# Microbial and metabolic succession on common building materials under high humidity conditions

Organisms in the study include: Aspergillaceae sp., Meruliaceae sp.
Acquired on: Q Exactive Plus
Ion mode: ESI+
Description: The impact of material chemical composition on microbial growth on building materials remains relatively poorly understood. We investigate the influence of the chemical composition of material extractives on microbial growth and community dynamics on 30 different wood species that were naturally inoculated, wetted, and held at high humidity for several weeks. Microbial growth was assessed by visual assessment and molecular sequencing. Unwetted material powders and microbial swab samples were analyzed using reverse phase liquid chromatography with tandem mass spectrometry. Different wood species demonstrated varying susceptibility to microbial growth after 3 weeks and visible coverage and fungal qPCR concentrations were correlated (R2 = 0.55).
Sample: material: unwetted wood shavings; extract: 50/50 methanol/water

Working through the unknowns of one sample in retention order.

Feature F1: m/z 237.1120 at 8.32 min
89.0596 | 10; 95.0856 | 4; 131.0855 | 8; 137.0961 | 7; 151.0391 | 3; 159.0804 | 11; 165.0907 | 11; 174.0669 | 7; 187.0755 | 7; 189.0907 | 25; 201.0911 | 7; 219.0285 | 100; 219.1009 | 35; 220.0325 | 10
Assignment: Ion C13H17O4+, likely [M+H]+ of C13H16O4; structure open. Some main peaks are unassigned, so the spectrum may be mixed.

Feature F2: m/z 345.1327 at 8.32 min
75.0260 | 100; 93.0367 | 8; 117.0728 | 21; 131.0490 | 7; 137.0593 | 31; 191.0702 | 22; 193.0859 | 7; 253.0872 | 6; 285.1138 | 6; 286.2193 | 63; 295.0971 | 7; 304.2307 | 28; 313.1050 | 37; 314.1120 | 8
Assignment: Best ion formula, uncertain: C19H21O6+. Another ion of the same compound would help confirm this. Some main peaks are unassigned, so the spectrum may be mixed.

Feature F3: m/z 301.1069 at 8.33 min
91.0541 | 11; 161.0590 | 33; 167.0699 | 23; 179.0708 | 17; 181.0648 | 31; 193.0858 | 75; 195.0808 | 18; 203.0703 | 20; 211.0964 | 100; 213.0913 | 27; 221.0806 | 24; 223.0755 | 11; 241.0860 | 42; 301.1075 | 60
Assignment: Best ion formula, uncertain: C17H17O5+.
Chance of each structure for C17H16O5 [M+H]+: COc1cc(C=Cc2cc(C=O)c(O)c(OC)c2)ccc1O: 14%; COc1cc(C=C(C=O)c2ccc(O)cc2)cc(OC)c1O (in silico): 4%; COc1cc(C=Cc2cc(C=O)cc(OC)c2O)ccc1O (in silico): 3%; not listed: 79%
Annotated peaks: 91.0541: C7H7+; 161.0590: C10H9O2+; 167.0699: C9H11O3+; 179.0708: C10H11O3+; 181.0648: C13H9O+; 193.0858: C11H13O3+; 195.0808: C14H11O+; 203.0703: C12H11O3+; 213.0913: C14H13O2+; 221.0806: C12H13O4+; 223.0755: C15H11O2+; 241.0860: C15H13O3+; 301.1075: C17H17O5+ precursor

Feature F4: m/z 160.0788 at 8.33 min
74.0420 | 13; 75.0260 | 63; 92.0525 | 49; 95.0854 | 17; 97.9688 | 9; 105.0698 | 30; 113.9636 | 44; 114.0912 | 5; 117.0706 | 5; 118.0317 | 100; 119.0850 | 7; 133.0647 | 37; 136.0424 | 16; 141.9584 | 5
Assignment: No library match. Formula candidates: C7H14NOS+ (42% of fragment height). Losses from the precursor: C3H6 to 118.0317. Fragments with one fitting formula: 95.0854 C7H11+.

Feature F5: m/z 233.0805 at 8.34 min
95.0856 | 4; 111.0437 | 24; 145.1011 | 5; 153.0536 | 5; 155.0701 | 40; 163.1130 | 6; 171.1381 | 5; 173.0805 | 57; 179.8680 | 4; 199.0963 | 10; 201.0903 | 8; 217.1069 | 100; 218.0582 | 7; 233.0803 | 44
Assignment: Best ion formula, uncertain: C13H13O4+.

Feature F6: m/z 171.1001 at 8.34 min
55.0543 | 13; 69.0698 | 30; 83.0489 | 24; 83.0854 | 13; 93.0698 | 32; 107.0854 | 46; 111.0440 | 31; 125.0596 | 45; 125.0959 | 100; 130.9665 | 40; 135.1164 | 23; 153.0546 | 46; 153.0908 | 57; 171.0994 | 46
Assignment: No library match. Formula: undetermined. Losses from the precursor: H2O to 153.0908. Fragments with one fitting formula: 125.0959 C8H13O+, 125.0596 C7H9O2+, 111.0440 C6H7O2+, 107.0854 C8H11+, 93.0698 C7H9+, 83.0854 C6H11+, 83.0489 C5H7O+, 69.0698 C5H9+, 55.0543 C4H7+.

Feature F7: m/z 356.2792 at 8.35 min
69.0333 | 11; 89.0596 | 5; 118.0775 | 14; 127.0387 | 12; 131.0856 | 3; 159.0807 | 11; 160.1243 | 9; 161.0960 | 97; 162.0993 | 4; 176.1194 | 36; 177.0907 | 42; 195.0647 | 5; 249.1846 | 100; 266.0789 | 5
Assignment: Best ion formula, uncertain: C20H38NO4+.
Annotated peaks: 69.0333: C4H5O+; 118.0775: C9H10+•; 127.0387: C6H7O3+; 159.0807: C11H11O+; 161.0960: C11H13O+; 176.1194: C12H16O+•; 177.0907: C11H13O2+

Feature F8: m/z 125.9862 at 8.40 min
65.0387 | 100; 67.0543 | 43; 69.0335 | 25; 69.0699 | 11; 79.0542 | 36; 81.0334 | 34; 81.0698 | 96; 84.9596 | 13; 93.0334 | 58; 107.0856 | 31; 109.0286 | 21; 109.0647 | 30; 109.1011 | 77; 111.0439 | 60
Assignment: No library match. Formula: undetermined.

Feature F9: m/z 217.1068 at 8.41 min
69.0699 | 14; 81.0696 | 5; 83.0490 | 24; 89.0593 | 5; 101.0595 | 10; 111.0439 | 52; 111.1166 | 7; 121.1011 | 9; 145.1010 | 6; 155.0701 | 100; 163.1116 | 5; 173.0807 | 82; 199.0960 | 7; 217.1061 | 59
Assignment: [M+H]+ of C10H16O5; a weak lead is Lactone G (AA-DEG), O=C1CCCCC(=O)OCCOCCO1 or something close to it.
Chance of each structure: Lactone G (AA-DEG), O=C1CCCCC(=O)OCCOCCO1 as [M+H]+: 46%; bis(2-hydroxyethyl) hexanedioate, O=C(CCCCC(=O)OCCO)OCCO as [M+H-H2O]+: 7%; 6-[2-(2-hydroxyethoxy)ethoxy]-6-oxohexanoic acid, O=C(O)CCCCC(=O)OCCOCCO as [M+H-H2O]+: 6%; not listed: 41%
Annotated peaks: 69.0699: C5H9+; 81.0696: C6H9+; 83.0490: C5H7O+; 89.0593: C4H9O2+; 101.0595: C5H9O2+; 111.0439: C6H7O2+; 111.1166: C8H15+; 121.1011: C9H13+; 155.0701: C8H11O3+; 173.0807: C8H13O4+; 199.0960: C10H15O4+; 217.1061: C10H17O5+ precursor

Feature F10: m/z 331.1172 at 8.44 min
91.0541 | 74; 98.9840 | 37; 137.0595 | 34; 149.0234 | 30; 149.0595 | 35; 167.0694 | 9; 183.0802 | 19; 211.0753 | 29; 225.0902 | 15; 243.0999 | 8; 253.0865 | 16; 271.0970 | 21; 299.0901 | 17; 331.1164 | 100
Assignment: Ion C18H19O6+, likely [M+H]+ of C18H18O6; structure open.
Annotated peaks: 91.0541: C7H7+; 137.0595: C8H9O2+; 149.0234: C8H5O3+; 149.0595: C9H9O2+; 167.0694: C9H11O3+; 183.0802: C13H11O+; 211.0753: C14H11O2+; 225.0902: C15H13O2+; 253.0865: C16H13O3+; 271.0970: C16H15O4+; 299.0901: C17H15O5+; 331.1164: C18H19O6+ precursor

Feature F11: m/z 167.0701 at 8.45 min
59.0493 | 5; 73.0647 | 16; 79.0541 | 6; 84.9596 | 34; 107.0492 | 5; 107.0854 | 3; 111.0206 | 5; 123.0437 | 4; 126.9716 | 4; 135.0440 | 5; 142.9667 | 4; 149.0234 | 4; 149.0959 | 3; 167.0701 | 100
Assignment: Ion formula C9H11O3+; adduct and structure open. Possibly formed in the source.

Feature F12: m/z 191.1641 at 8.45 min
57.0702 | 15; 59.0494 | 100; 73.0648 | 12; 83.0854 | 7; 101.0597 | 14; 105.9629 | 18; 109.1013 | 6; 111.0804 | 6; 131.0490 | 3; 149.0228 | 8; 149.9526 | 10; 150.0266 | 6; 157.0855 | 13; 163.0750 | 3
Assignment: Ion C10H23O3+, likely [M+H]+ of C10H22O3; structure open.
Chance of each structure for C10H22O3 [M+H]+: 1-(1-butoxypropan-2-yloxy)propan-2-ol, CCCCOCC(C)OCC(C)O: 20%; 2-(2-butoxypropoxy)propan-1-ol, CCCCOC(C)COC(C)CO: 4%; not listed: 76%
Annotated peaks: 57.0702: C4H9+; 59.0494: C3H7O+; 73.0648: C4H9O+; 83.0854: C6H11+; 101.0597: C5H9O2+; 109.1013: C8H13+; 111.0804: C7H11O+

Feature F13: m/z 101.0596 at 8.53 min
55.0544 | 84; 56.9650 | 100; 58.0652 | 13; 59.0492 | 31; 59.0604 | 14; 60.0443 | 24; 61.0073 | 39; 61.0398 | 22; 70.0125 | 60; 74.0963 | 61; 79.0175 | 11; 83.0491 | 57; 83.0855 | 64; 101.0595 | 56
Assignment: Ion C5H9O2+, likely [M+H]+ of C5H8O2; structure open.

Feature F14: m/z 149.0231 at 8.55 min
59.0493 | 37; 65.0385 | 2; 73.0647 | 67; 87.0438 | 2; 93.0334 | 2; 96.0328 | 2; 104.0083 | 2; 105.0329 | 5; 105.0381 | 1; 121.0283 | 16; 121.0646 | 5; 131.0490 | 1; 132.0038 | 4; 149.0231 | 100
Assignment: Ion formula C8H5O3+; adduct and structure open. Possibly formed in the source.

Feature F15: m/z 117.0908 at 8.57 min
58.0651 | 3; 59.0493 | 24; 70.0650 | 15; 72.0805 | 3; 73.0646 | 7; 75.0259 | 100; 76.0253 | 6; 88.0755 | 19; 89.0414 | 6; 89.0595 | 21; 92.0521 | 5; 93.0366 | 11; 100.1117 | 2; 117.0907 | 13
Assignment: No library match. Formula: undetermined. Losses from the precursor: C2H4 to 89.0595. Fragments with one fitting formula: 89.0595 C4H9O2+, 88.0755 C4H10NO+, 70.0650 C4H8N+, 59.0493 C3H7O+.

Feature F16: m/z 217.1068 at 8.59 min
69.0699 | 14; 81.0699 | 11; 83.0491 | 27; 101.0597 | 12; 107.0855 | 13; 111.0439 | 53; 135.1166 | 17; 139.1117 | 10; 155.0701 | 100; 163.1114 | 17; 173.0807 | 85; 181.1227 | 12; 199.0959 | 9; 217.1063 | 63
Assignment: [M+H]+ of C10H16O5; a weak lead is Lactone G (AA-DEG), O=C1CCCCC(=O)OCCOCCO1 or something close to it.
Chance of each structure: Lactone G (AA-DEG), O=C1CCCCC(=O)OCCOCCO1 as [M+H]+: 45%; bis(2-hydroxyethyl) hexanedioate, O=C(CCCCC(=O)OCCO)OCCO as [M+H-H2O]+: 7%; 6-[2-(2-hydroxyethoxy)ethoxy]-6-oxohexanoic acid, O=C(O)CCCCC(=O)OCCOCCO as [M+H-H2O]+: 6%; not listed: 42%
Annotated peaks: 69.0699: C5H9+; 81.0699: C6H9+; 83.0491: C5H7O+; 101.0597: C5H9O2+; 107.0855: C8H11+; 111.0439: C6H7O2+; 139.1117: C9H15O+; 155.0701: C8H11O3+; 173.0807: C8H13O4+; 199.0959: C10H15O4+; 217.1063: C10H17O5+ precursor

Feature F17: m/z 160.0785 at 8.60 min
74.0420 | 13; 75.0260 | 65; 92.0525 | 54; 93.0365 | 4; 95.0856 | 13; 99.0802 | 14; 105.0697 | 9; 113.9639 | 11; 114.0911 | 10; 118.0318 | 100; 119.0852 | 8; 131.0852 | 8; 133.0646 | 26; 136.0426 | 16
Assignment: Best ion formula, uncertain: C7H14NOS+.
Annotated peaks: 75.0260: C3H7S+; 92.0525: C3H10NS+; 95.0856: C7H11+; 99.0802: C6H11O+; 114.0911: C6H12NO+; 118.0318: C4H8NOS+

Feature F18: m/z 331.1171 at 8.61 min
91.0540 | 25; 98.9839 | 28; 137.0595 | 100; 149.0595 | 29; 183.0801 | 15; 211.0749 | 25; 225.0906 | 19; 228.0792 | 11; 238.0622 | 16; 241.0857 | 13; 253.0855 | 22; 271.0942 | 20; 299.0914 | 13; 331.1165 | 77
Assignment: Ion C18H19O6+, likely [M+H]+ of C18H18O6; structure open. A better scan would help confirm this.
Annotated peaks: 91.0540: C7H7+; 137.0595: C8H9O2+; 149.0595: C9H9O2+; 183.0801: C13H11O+; 211.0749: C14H11O2+; 225.0906: C15H13O2+; 238.0622: C15H10O3+•; 241.0857: C15H13O3+; 253.0855: C16H13O3+; 299.0914: C17H15O5+; 331.1165: C18H19O6+ precursor

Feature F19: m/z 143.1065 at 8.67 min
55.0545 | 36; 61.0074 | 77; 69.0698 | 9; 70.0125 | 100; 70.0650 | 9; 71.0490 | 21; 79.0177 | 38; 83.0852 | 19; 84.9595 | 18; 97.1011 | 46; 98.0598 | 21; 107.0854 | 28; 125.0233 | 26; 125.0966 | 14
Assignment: Ion C8H15O2+, likely [M+H]+ of C8H14O2; structure open.

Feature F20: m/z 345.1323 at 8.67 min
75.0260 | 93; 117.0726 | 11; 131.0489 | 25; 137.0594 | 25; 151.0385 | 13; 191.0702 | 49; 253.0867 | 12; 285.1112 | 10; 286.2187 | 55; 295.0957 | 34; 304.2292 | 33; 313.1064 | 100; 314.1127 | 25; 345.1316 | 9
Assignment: Best ion formula, uncertain: C19H21O6+. A better scan would help confirm this.
Annotated peaks: 131.0489: C9H7O+; 137.0594: C8H9O2+; 151.0385: C8H7O3+; 191.0702: C11H11O3+; 253.0867: C16H13O3+; 285.1112: C17H17O4+; 295.0957: C18H15O4+; 313.1064: C18H17O5+; 345.1316: C19H21O6+ precursor

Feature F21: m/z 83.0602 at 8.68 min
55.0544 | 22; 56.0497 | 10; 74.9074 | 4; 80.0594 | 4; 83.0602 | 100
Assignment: Ion C4H7N2+, likely [M+H]+ of C4H6N2; structure open.

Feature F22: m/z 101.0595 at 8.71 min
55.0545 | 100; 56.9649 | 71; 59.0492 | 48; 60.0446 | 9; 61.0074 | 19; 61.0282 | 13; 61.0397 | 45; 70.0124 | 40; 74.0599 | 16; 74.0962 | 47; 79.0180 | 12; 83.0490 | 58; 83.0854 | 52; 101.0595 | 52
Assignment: Ion C5H9O2+, likely [M+H]+ of C5H8O2; structure open.

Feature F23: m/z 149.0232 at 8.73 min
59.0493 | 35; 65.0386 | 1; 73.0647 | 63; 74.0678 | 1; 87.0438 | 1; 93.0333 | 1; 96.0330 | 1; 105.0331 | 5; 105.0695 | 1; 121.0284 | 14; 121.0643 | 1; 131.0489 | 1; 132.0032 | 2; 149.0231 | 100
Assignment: Ion formula C8H5O3+; adduct and structure open. A better scan would help confirm this.

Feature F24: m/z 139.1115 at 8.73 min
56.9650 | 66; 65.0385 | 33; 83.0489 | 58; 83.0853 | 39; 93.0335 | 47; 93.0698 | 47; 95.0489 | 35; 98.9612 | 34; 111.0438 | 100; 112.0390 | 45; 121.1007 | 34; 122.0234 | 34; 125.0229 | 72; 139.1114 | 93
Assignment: Ion formula C9H15O+; adduct and structure open. A better scan would help confirm this.

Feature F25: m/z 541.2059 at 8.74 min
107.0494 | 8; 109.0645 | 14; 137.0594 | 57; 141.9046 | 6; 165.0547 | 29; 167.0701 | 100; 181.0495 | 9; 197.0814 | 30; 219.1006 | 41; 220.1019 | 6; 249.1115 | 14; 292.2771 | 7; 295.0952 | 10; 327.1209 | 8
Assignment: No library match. Formula candidates: C29H33O10+ (77% of fragment height). The first would be C29H32O10 as [M+H]+. Assuming C29H33O10+: fragments: 327.1209 C19H19O5+, 295.0952 C18H15O4+, 249.1115 C14H17O4+, 219.1006 C13H15O3+, 197.0814 C10H13O4+, 181.0495 C9H9O4+, 167.0701 C9H11O3+, 165.0547 C9H9O3+, 137.0594 C8H9O2+, 109.0645 C7H9O+, 107.0494 C7H7O+.

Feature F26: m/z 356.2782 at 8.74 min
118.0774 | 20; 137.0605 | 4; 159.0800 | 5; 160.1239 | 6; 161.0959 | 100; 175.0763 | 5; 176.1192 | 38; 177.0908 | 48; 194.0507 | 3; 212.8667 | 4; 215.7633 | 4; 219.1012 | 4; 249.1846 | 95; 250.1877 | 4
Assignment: Tentatively 1,4-bis(2-tert-butylperoxypropan-2-yl)benzene, CC(C)(C)OOC(C)(C)c1ccc(C(C)(C)OOC(C)(C)C)cc1 (C20H34O4, [M+NH4]+).
Chance of each structure for C20H34O4 [M+NH4]+: 1,4-bis(2-tert-butylperoxypropan-2-yl)benzene, CC(C)(C)OOC(C)(C)c1ccc(C(C)(C)OOC(C)(C)C)cc1: 57%; not listed: 43%
Annotated peaks: 118.0774: C9H10+•; 159.0800: C11H11O+; 161.0959: C11H13O+; 176.1192: C12H16O+•; 177.0908: C11H13O2+

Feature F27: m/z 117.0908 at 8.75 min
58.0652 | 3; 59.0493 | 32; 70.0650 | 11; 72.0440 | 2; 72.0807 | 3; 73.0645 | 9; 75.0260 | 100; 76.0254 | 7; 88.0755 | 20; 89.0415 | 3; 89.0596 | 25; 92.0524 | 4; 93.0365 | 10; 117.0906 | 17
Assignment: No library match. Formula: undetermined. Losses from the precursor: C2H4 to 89.0596. Fragments with one fitting formula: 89.0596 C4H9O2+, 88.0755 C4H10NO+, 70.0650 C4H8N+, 59.0493 C3H7O+.

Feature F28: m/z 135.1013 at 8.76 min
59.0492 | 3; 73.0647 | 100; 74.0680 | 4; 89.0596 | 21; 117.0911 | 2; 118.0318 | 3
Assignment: Likely 2-(2-Ethoxyethoxy)ethanol, CCOCCOCCO (C6H14O3, [M+H]+).
Chance of each structure for C6H14O3 [M+H]+: 2-(2-Ethoxyethoxy)ethanol, CCOCCOCCO: 80%; not listed: 20%
Annotated peaks: 73.0647: C4H9O+; 89.0596: C4H9O2+

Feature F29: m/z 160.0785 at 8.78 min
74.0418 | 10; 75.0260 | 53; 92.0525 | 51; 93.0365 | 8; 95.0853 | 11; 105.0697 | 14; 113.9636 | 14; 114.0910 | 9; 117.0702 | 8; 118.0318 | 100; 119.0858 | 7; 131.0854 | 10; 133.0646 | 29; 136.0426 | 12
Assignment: Best ion formula, uncertain: C7H14NOS+.
Annotated peaks: 75.0260: C3H7S+; 92.0525: C3H10NS+; 93.0365: C3H9OS+; 95.0853: C7H11+; 114.0910: C6H12NO+; 118.0318: C4H8NOS+
